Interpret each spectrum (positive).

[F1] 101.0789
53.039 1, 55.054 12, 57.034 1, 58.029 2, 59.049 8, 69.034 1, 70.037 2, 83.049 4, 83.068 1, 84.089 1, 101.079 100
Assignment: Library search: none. No confident formula. Precursor loses CH5N to 70.037. Retention 175 s.

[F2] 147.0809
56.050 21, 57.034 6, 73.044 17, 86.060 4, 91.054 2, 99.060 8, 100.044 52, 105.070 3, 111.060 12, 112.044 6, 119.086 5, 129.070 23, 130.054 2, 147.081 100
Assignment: Tentative composition C10H11O+. This scan alone may not settle the call. Retention 196 s.

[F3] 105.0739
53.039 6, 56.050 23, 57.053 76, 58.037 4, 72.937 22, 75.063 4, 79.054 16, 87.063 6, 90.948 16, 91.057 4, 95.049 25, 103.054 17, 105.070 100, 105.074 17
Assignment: Ion formula C4H10NO2+; adduct and structure open. The selected precursor is its M+1 isotope peak. Retention 196 s.

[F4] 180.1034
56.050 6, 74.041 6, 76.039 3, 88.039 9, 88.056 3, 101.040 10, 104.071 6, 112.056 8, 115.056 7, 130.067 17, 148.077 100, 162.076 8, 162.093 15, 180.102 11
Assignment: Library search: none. No confident formula. Precursor loses H2O to 162.093, CH4O to 148.077. By mass alone: 104.071 C4H10NO2+, 88.039 C3H6NO2+, 56.050 C3H6N+. Retention 196 s.

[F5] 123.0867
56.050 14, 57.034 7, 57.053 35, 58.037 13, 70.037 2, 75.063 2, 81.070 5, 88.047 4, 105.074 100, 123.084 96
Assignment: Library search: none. No confident formula. Retention 197 s.

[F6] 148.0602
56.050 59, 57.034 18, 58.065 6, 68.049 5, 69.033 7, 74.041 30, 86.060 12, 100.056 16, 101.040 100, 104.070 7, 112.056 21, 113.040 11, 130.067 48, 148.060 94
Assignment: Ion C5H10NO4+, likely [M+H]+ of C5H9NO4; structure open. Retention 197 s.

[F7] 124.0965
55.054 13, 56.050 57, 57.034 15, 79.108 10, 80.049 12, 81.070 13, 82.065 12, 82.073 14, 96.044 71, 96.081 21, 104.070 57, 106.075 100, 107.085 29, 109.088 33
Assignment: Tentative composition C4H14NO3+. This ion alone may not settle the call. Retention 220 s.

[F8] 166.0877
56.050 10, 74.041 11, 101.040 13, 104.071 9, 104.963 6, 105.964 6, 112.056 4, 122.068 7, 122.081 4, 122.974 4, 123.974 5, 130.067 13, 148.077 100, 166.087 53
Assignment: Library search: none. No confident formula. Precursor loses H2O to 148.077, 2 H2O to 130.067. By mass alone: 104.071 C4H10NO2+, 56.050 C3H6N+. Retention 282 s.

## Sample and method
MS platform: Q Exactive HF
Study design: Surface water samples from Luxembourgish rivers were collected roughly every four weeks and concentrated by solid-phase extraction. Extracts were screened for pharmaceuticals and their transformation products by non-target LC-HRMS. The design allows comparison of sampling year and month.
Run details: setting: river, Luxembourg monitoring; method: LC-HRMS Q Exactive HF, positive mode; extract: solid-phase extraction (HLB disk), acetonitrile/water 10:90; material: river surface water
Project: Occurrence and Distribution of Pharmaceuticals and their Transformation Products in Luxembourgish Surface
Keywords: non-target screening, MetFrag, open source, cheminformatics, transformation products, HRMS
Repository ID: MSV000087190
